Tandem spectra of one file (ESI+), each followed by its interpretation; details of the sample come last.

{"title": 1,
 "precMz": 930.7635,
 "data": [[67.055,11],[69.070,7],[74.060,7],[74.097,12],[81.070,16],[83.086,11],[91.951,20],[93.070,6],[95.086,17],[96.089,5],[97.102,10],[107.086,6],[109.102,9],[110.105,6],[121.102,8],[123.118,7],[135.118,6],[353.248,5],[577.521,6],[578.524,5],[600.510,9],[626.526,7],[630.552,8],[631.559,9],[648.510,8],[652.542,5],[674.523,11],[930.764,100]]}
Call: Composition C59H102NaO6+; not identified further. The selected precursor is its M+1 isotope peak. Retention time: 1251 s. Collision energy 27.5.

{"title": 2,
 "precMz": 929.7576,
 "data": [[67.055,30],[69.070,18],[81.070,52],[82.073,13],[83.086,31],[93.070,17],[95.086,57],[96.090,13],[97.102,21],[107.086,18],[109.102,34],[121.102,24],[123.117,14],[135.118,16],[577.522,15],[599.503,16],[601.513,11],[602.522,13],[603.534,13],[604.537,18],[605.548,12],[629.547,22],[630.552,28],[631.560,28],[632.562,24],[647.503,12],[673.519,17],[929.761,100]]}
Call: Ion formula probably C59H102NaO6+. The spectrum may be mixed. Retention time: 1251 s. Collision energy 27.5.
Annotated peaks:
  67.055 C5H7+
  69.070 C5H9+
  81.070 C6H9+
  83.086 C6H11+
  93.070 C7H9+
  95.086 C7H11+
  97.102 C7H13+
  107.086 C8H11+
  109.102 C8H13+
  121.102 C9H13+
  123.117 C9H15+
  135.118 C10H15+
  605.548 C37H74NaO4+
  629.547 C39H74NaO4+
  673.519 C43H70NaO4+
  929.761 precursor

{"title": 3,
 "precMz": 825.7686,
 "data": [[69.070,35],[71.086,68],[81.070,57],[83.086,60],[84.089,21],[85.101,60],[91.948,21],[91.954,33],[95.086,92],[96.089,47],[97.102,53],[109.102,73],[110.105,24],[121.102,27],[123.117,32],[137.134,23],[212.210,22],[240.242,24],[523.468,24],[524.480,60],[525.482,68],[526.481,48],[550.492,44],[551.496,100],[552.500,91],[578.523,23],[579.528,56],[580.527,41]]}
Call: Ion formula probably C50H101N2O6+. This ion alone may not settle the call. Retention time: 1251 s. Collision energy 27.5.
Annotated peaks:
  69.070 C5H9+
  71.086 C5H11+
  81.070 C6H9+
  83.086 C6H11+
  85.101 C6H13+
  95.086 C7H11+
  97.102 C7H13+
  109.102 C8H13+
  121.102 C9H13+
  123.117 C9H15+
  137.134 C10H17+
  526.481 C32H64NO4+
  552.500 C34H66NO4+

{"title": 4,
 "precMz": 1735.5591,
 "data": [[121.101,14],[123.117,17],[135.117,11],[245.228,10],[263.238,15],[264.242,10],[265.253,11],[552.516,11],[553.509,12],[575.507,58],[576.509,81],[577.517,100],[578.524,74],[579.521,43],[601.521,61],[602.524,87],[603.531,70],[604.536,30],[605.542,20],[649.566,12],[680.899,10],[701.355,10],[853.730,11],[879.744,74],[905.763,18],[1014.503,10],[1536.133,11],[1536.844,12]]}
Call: Composition C110H208NO12+; not identified further. This ion alone may not settle the call. Much of the strong signal is not assigned to this ion. Retention time: 1253 s. Collision energy 27.5.

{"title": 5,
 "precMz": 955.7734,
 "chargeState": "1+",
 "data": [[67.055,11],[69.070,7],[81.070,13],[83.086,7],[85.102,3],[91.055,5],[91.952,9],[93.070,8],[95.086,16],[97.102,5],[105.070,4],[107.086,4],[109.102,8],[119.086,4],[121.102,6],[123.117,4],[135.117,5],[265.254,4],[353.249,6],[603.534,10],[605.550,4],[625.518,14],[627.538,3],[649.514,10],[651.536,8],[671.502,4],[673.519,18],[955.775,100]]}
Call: Ion formula probably C61H104NaO6+. Retention time: 1251 s. Collision energy 27.5.
Annotated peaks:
  67.055 C5H7+
  69.070 C5H9+
  81.070 C6H9+
  83.086 C6H11+
  85.102 C6H13+
  91.055 C7H7+
  93.070 C7H9+
  95.086 C7H11+
  97.102 C7H13+
  105.070 C8H9+
  107.086 C8H11+
  109.102 C8H13+
  119.086 C9H11+
  121.102 C9H13+
  123.117 C9H15+
  135.117 C10H15+
  265.254 C18H33O+
  649.514 C41H70NaO4+
  671.502 C43H68NaO4+
  955.775 precursor

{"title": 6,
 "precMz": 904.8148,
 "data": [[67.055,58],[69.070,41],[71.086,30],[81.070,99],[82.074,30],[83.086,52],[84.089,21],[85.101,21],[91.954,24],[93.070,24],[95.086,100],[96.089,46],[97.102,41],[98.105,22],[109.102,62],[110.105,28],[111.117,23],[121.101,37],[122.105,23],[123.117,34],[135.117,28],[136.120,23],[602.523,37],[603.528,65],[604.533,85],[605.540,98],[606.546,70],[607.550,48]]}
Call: Ion formula probably C57H108NO6+. The selected precursor is its M+2 isotope peak. Retention time: 1253 s. Collision energy 27.5.

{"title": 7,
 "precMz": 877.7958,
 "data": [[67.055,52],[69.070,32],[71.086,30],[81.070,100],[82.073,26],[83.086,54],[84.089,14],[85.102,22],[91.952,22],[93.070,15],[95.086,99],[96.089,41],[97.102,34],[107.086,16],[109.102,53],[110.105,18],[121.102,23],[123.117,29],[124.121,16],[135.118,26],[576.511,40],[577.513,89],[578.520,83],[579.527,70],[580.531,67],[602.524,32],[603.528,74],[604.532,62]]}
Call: Ion formula probably C54H105N2O6+. This ion alone may not settle the call. Retention time: 1253 s. Collision energy 27.5.
Annotated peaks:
  67.055 C5H7+
  69.070 C5H9+
  71.086 C5H11+
  81.070 C6H9+
  83.086 C6H11+
  85.102 C6H13+
  93.070 C7H9+
  95.086 C7H11+
  97.102 C7H13+
  107.086 C8H11+
  109.102 C8H13+
  121.102 C9H13+
  123.117 C9H15+
  135.118 C10H15+
  577.513 C36H67NO4+•
  578.520 C36H68NO4+
  580.531 C36H70NO4+
  603.528 C38H69NO4+•
  604.532 C38H70NO4+

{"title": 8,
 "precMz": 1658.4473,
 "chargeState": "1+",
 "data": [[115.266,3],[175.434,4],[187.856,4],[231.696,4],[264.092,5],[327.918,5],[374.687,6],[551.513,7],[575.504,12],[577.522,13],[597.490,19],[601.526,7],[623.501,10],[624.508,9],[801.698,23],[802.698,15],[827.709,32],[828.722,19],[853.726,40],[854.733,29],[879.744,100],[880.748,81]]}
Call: Ion formula probably C106H193O12+. This ion alone may not settle the call. Much of the strong signal is not assigned to this ion. Retention time: 1251 s. Collision energy 27.5.

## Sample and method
MS platform: Thermo Q Exactive Orbitrap
Run type: pooled QC
This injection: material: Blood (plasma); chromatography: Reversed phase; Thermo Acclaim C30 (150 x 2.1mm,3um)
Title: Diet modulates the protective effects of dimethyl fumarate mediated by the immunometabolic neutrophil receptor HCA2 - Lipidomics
